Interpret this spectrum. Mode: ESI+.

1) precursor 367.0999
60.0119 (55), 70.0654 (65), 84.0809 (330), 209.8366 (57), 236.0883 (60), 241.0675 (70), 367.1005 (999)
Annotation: By mass alone: 84.0809 C5H10N+, 70.0654 C4H8N+. Commonly read as 84.0809 (lysine or pipecolate immonium), 70.0654 (proline immonium), though other structures fit. No confident formula. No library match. Elutes at 0.6 min.

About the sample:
Organism or sample type: Homo sapiens
MS platform: Q Exactive
Method: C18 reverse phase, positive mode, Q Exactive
Time: visit 1
Treatment: sleep restriction/sleep loss
Material: stool
Extract: ethanol-water (9:1)
Dataset: ONR Primary - Stool
